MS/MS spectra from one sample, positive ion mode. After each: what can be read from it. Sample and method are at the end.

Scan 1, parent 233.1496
- STRONG: 74.0602 [C3H8NO+]	86.0964 [C5H12N+]	132.1020 [C6H14NO2+]	187.1442 [C9H19N2O2+ (loss of CH2O2)]
- WEAK: 233.1493 [C10H21N2O4+ precursor]	56.0499 [C3H6N+]	215.1389 [C10H19N2O3+ (loss of H2O)]	101.0709 [C4H9N2O+]	72.0810 [C4H10N+]
Assignment: Likely formula C10H20N2O4 ([M+H]+, ion C10H21N2O4+). Class: Carboxylic acids and derivatives. (p = 0.98). Eluted at 0.6 min.
Structure candidates for C10H20N2O4 [M+H]+, most likely first: Threonylleucine, CC(C)CC(NC(=O)C(N)C(C)O)C(=O)O (0.30) | Thr-Ile, CCC(C)C(NC(=O)C(N)C(C)O)C(=O)O (0.10) | none of these (0.60)

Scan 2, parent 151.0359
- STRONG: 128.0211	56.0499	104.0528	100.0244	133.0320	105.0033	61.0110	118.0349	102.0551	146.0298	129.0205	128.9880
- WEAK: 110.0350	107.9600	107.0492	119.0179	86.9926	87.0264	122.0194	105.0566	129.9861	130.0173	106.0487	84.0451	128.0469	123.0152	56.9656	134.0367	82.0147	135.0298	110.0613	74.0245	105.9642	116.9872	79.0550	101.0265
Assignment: Reads as magnesium adduct ion (MgC5H7N2O2+). A better scan would help confirm this. (p = 0.76). Eluted at 0.7 min.

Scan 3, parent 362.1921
- STRONG: 86.0965 [C5H12N+]	215.1391 [C10H19N2O3+]	243.1337 [C11H19N2O4+]	120.0657 [C4H10NO3+]
- WEAK: 104.1069 [C5H14NO+]	102.0551 [C4H8NO2+]	70.0654 [C4H8N+]	231.0979 [C9H15N2O5+]	87.0997	72.0810 [C4H10N+]	187.1443 [C9H19N2O2+]	213.0869 [C9H13N2O4+]	84.0444 [C4H6NO+]	84.0810 [C5H10N+]	197.1289 [C10H17N2O2+]	130.0501 [C5H8NO3+]	216.1455	74.0603 [C3H8NO+]	87.0553 [C3H7N2O+]
Assignment: [M+H]+ of C15H27N3O7; a weak lead is Leu-Thr-Glu, CC(C)CC(N)C(=O)NC(C(=O)NC(CCC(=O)O)C(=O)O)C(C)O or something close to it. Class: Polypeptides. (p = 0.51). Eluted at 0.7 min.
Structure candidates for C15H27N3O7 [M+H]+, most likely first: Leu-Glu-Thr, CC(C)CC(N)C(=O)NC(CCC(=O)O)C(=O)NC(C(=O)O)C(C)O (0.09) | Ile-Glu-Thr, CCC(C)C(N)C(=O)NC(CCC(=O)O)C(=O)NC(C(=O)O)C(C)O (0.05) | Leu-Thr-Glu, CC(C)CC(N)C(=O)NC(C(=O)NC(CCC(=O)O)C(=O)O)C(C)O (0.04) | none of these (0.82)

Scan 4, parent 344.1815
- STRONG: 72.0810 [C4H10N+]	70.0653 [C4H8N+]	118.0862 [C5H12NO2+]	181.0971 [C9H13N2O2+]	116.0706 [C5H10NO2+]	209.0921 [C10H13N2O3+]	86.0964 [C5H12N+]	201.1236 [C9H17N2O3+]	185.1649 [C10H21N2O+]
- WEAK: 229.1178 [C10H17N2O4+]	84.0444 [C4H6NO+]	215.1389 [C10H19N2O3+]	102.0549 [C4H8NO2+]	210.0954	182.1007	213.1597 [C11H21N2O2+]	129.1023 [C6H13N2O+]	84.0808 [C5H10N+]	326.1693 [C15H24N3O5+ (loss of H2O)]	227.1019 [C10H15N2O4+]	171.1488 [C9H19N2O+]	119.0900	71.0686
Assignment: Likely Glu-Val-Pro, CC(C)C(NC(=O)C(N)CCC(=O)O)C(=O)N1CCCC1C(=O)O or a close isomer (C15H25N3O6, [M+H]+). (p = 0.72). Eluted at 0.6 min.
Structure candidates for C15H25N3O6 [M+H]+, most likely first: Glu-Val-Pro, CC(C)C(NC(=O)C(N)CCC(=O)O)C(=O)N1CCCC1C(=O)O (0.72) | Glu-Pro-Val, CC(C)C(NC(=O)C1CCCN1C(=O)C(N)CCC(=O)O)C(=O)O (0.04) | none of these (0.24)

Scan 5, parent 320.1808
- STRONG: 173.1285 [C8H17N2O2+]	86.0964 [C5H12N+]	201.1235 [C9H17N2O3+]
- WEAK: 174.1321	87.0552 [C3H7N2O+]	120.0656 [C4H10NO3+]	60.0448 [C2H6NO+]	302.1698 [C13H24N3O5+ (loss of H2O)]	128.1070 [C7H14NO+]	74.0602 [C3H8NO+]	72.0810 [C4H10N+]
Assignment: Likely formula C13H25N3O6 ([M+H]+, ion C13H26N3O6+). Class: Polypeptides. (p = 0.96). Eluted at 0.6 min.
Structure candidates for C13H25N3O6 [M+H]+, most likely first: Ser-Ile-Thr, CCC(C)C(NC(=O)C(N)CO)C(=O)NC(C(=O)O)C(C)O (0.30) | Ser-Leu-Thr, CC(C)CC(NC(=O)C(N)CO)C(=O)NC(C(=O)O)C(C)O (0.07) | none of these (0.63)

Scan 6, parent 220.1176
- STRONG: 90.0549 [C3H8NO2+]	86.0964 [C5H12N+]	60.0448 [C2H6NO+]	132.1020 [C6H14NO2+ (loss of C3H4O3)]	173.1285	220.1179 [C9H18NO5+ precursor]	202.1076 [C9H16NO4+ (loss of H2O)]	184.0969 [C9H14NO3+ (loss of 2 H2O)]	116.0342 [C4H6NO3+]	72.0810 [C4H10N+]
- WEAK: 124.0758 [C7H10NO+ (loss of C2H8O4)]	74.0602 [C3H8NO+]	175.0866	103.0753 [C5H11O2+]	72.0446 [C3H6NO+]	138.0551 [C7H8NO2+ (loss of C2H10O3)]	85.0648 [C5H9O+]	174.1319	133.1055	98.0237 [C4H4NO2+]	87.0997	142.0864 [C7H12NO2+ (loss of C2H6O3)]	69.0701 [C5H9+]	126.0551 [C6H8NO2+ (loss of C3H10O3)]	70.0654 [C4H8N+]
Assignment: [M+H]+ of C9H17NO5, probably pantothenic acid, CC(C)(CO)C(O)C(=O)NCCC(=O)O. (p = 0.82). Eluted at 0.6 min.
Structure candidates for C9H17NO5 [M+H]+, most likely first: pantothenic acid, CC(C)(CO)C(O)C(=O)NCCC(=O)O (0.82) | none of these (0.18)

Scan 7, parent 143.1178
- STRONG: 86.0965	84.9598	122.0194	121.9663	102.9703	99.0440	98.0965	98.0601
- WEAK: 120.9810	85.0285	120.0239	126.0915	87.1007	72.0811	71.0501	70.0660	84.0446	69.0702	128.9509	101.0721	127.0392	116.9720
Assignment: Best ion formula, uncertain: C7H15N2O+. Some main peaks are unassigned, so the spectrum may be mixed. Eluted at 0.7 min.

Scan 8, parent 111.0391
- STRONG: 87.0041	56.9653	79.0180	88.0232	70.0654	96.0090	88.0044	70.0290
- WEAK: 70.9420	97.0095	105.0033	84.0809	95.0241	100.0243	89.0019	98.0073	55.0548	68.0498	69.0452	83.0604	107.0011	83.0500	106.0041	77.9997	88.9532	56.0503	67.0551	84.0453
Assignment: Not annotated. Eluted at 0.6 min.

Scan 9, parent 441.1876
- STRONG: 405.1657 [C20H25N2O7+ (loss of 2 H2O)]	357.1445 [C19H21N2O5+ (loss of CH8O4)]	116.0708 [C5H10NO2+]	70.0654 [C4H8N+]	280.1220 [C17H16N2O2+•]	136.0760 [C8H10NO+]	279.1335 [C14H19N2O4+]	230.1136	406.1692	359.1595 [C19H23N2O5+ (loss of CH6O4)]	114.0551 [C5H8NO2+]	358.1475	86.0965 [C5H12N+]	423.1763 [C20H27N2O8+ (loss of H2O)]	213.1235 [C10H17N2O3+]
- WEAK: 262.1071 [C14H16NO4+]	72.0811 [C4H10N+]	150.0913 [C9H12NO+]	281.1210	260.0912 [C14H14NO4+]	407.1795	96.0446 [C5H6NO+]	214.0900	121.0651 [C8H9O+]	107.0490 [C7H7O+]	178.0863 [C10H12NO2+]	147.0461	138.0568	84.0453 [C4H6NO+]	187.0777	242.1064	81.0344 [C5H5O+]	214.1308	120.0822	424.1869	110.0724
Assignment: Best ion formula, uncertain: C20H29N2O9+. (p = 0.52). Eluted at 0.7 min.
Structure candidates for C20H28N2O9 [M+H]+, most likely first: O=C(CNC(Cc1ccc(O)cc1)C(=O)N1CCCC1C(=O)O)C(O)C(O)C(O)CO (in silico) (0.08) | NC(Cc1ccc(O)cc1)C(=O)N1CCCC1C(=O)OCC1OC(O)C(O)C(O)C1O (0.05) | O=C(O)C1CCCN1C(=O)C(Cc1ccc(O)cc1)NCC1(O)OC(CO)C(O)C1O (in silico) (0.03) | none of these (0.84)

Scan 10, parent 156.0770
- STRONG: 110.0714 [C5H8N3+ histidine immonium]	125.0026	106.9920	156.0764 [C6H10N3O2+ precursor]	97.0076
- WEAK: 86.0964	70.0654 [C4H8N+ (loss of C2H2N2O2)]	111.0745	112.0758	95.0603 [C5H7N2+ (loss of CH3NO2)]	84.0808 [C5H10N+ (loss of CN2O2)]
Assignment: [M+H]+ of C6H9N3O2, probably histidine, NC(Cc1c[nH]cn1)C(=O)O. Class: Carboxylic acids and derivatives. (p = 0.77). Eluted at 0.7 min.
Structure candidates for C6H9N3O2 [M+H]+, most likely first: histidine, NC(Cc1c[nH]cn1)C(=O)O (0.77) | none of these (0.23)

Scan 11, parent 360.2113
- STRONG: 86.0964 [C5H12N+]	185.1650 [C10H21N2O+]	72.0810 [C4H10N+]
- WEAK: 213.1597 [C11H21N2O2+]	140.0684	230.0768 [C8H12N3O5+]	84.0808 [C5H10N+]	70.0653 [C4H8N+]	132.1021 [C6H14NO2+]	129.1023 [C6H13N2O+]	148.0605 [C5H10NO4+]	87.0552 [C3H7N2O+]	88.0394 [C3H6NO2+]	215.1388 [C10H19N2O3+]	185.0555 [C7H9N2O4+]	202.0825 [C7H12N3O4+]	184.0717 [C7H10N3O3+]	247.1299 [C10H19N2O5+]	201.1241 [C9H17N2O3+]	102.0550 [C4H8NO2+]	87.1005
Assignment: [M+H]+ of C16H29N3O6; a weak lead is Leu-Val-Glu, CC(C)CC(N)C(=O)NC(C(=O)NC(CCC(=O)O)C(=O)O)C(C)C or something close to it. Class: Polypeptides. (p = 0.51). Eluted at 0.7 min.
Structure candidates for C16H29N3O6 [M+H]+, most likely first: Val-Ile-Glu, CCC(C)C(NC(=O)C(N)C(C)C)C(=O)NC(CCC(=O)O)C(=O)O (0.06) | Leu-Val-Glu, CC(C)CC(N)C(=O)NC(C(=O)NC(CCC(=O)O)C(=O)O)C(C)C (0.04) | Ile-Val-Glu, CCC(C)C(N)C(=O)NC(C(=O)NC(CCC(=O)O)C(=O)O)C(C)C (0.04) | none of these (0.86)

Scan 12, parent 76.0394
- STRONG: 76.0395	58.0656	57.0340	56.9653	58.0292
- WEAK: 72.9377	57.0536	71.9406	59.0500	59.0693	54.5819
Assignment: Composition C2H6NO2+; not identified further. Eluted at 0.7 min.

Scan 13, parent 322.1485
- STRONG: 322.1491 [C13H24NO8+ precursor]
- WEAK: 218.1387 [C10H20NO4+]	120.0823	86.0965 [C5H12N+]	148.1335 [C7H18NO2+]	70.0654 [C4H8N+]	72.0811 [C4H10N+]	262.1282 [C11H20NO6+ (loss of C2H4O2)]	110.0714	84.0808 [C5H10N+]	84.0444 [C4H6NO+]	116.0707 [C5H10NO2+]	232.1580	74.0608 [C3H8NO+]	176.1092	73.0292 [C3H5O2+]	221.1313	191.1209	267.1376	129.1039	260.1528	60.0451 [C2H6NO+]	102.0556 [C4H8NO2+]	136.0768	175.1209	219.1445	60.0815 [C3H10N+]	132.1029 [C6H14NO2+]	88.0398 [C3H6NO2+]	130.0879	159.0780	85.0289 [C4H5O2+]	155.0350	118.0872 [C5H12NO2+]	87.0557	268.1394
Assignment: Likely formula C13H24NO8 ([M]+, ion C13H24NO8+). (p = 0.80). Eluted at 0.7 min.
Structure candidates for C13H24NO8 [M]+, most likely first: C[N+](C)(C)CCOCCOC(=O)CC(O)(CC(=O)O)C(=O)O (in silico) (0.15) | none of these (0.85)

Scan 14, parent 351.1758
- STRONG: 267.1335 [C13H19N2O4+ (loss of CH8O4)]	120.0809 [C8H10N+]	86.0965 [C5H12N+]	221.1284 [C12H17N2O2+]	72.0810 [C4H10N+]	315.1549 [C14H23N2O6+ (loss of 2 H2O)]	136.0759 [C8H10NO+]	249.1234 [C13H17N2O3+]	268.1368	70.0654 [C4H8N+]	189.1237 [C8H17N2O3+]
- WEAK: 147.0767 [C5H11N2O3+]	143.1183 [C7H15N2O+]	84.0453 [C4H6NO+]	130.0517 [C8H6N2+•]	187.0720 [C7H11N2O4+]	277.1184	297.1433 [C14H21N2O5+ (loss of 3 H2O)]	108.0444 [C6H6NO+]	191.1210	74.0603 [C3H8NO+]	235.1479	132.1022 [C6H14NO2+]	102.0551 [C4H8NO2+]	140.0708 [C7H10NO2+]	84.0817 [C5H10N+]	233.1310	222.1324	177.1026 [C10H13N2O+]	128.1086	133.0627	231.1373	118.0878	121.0856	85.0293 [C4H5O2+]	116.0721
Assignment: Likely formula C14H26N2O8 ([M+H]+, ion C14H27N2O8+). Class: Carboxylic acids and derivatives. (p = 0.83). Eluted at 0.7 min.
Structure candidates for C14H26N2O8 [M+H]+, most likely first: CC(C)CC(NC(=O)CNCC(=O)C(O)C(O)C(O)CO)C(=O)O (in silico) (0.10) | CCC(C)C(NC(=O)CNCC(=O)C(O)C(O)C(O)CO)C(=O)O (in silico) (0.03) | none of these (0.87)

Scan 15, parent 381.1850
- STRONG: 136.0760 [C8H10NO+]	261.1440 [C11H21N2O5+]	297.1436 [C14H21N2O5+ (loss of CH8O4)]	219.1339 [C9H19N2O4+]	116.0707 [C5H10NO2+]	72.0810 [C4H10N+]	74.0603 [C3H8NO+]	120.0809 [C8H10N+]	86.0964 [C5H12N+]	114.0915 [C6H12NO+]	70.0654 [C4H8N+]	118.0864 [C5H12NO2+]	243.1337 [C11H19N2O4+]	98.0602 [C5H8NO+]	235.1443 [C13H19N2O2+]	102.0552 [C4H8NO2+]	197.1286 [C10H17N2O2+]	201.1237 [C9H17N2O3+]	173.1285 [C8H17N2O2+]	203.0527	173.0922 [C7H13N2O3+]
- WEAK: 110.0725	85.0292 [C4H5O2+]	249.1271	136.0643	84.0452 [C4H6NO+]	182.0843 [C12H10N2+•]	128.1088	84.0816 [C5H10N+]	129.1038	58.0659 [C3H8N+]	120.0671	262.1514	138.0566	155.1197	156.0785
Assignment: Likely formula C15H28N2O9 ([M+H]+, ion C15H29N2O9+). Class: Carboxylic acids and derivatives. A better scan would help confirm this. (p = 0.86). Eluted at 0.7 min.

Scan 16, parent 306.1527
- STRONG: 306.1537 [C13H24NO7+ precursor]	229.0704 [C10H13O6+ (loss of C3H11NO)]	111.0441 [C6H7O2+]	185.0809 [C9H13O4+]	183.0290	86.0964 [C5H12N+]
- WEAK: 230.0739	70.0653 [C4H8N+]	72.0810 [C4H10N+]	60.0811 [C3H10N+]	173.1285	155.0339 [C7H7O4+]	157.0494 [C7H9O4+]	157.0131 [C6H5O5+]	185.0453	247.0806 [C10H15O7+ (loss of C3H9N)]	84.0808 [C5H10N+]	110.0713	186.0845	139.0028	201.0756 [C9H13O5+]	74.0602 [C3H8NO+]	116.0707 [C5H10NO2+]	87.0439 [C4H7O2+]	189.0869	118.0862 [C5H12NO2+]	161.0919	87.0995	60.0448 [C2H6NO+]	84.0443 [C4H6NO+]
Assignment: Best ion formula, uncertain: C13H24NO7+. A better scan would help confirm this. (p = 0.73). Eluted at 0.6 min.

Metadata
Source: Mus musculus
MS platform: Q-Exactive
Preparation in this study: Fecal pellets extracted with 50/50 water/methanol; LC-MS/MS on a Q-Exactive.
This injection: time: collection 12; genotype: LDLR knockout; latitude and longitude as deposited: 32.84 N, 117.26 W; cage: 4; treatment: room air control; material: feces; setting: On counter; extract: 50/50 water/methanol; dose: 8 weeks; medium: high-fat diet
Dataset: Mouse Fecal Metabolites
Repository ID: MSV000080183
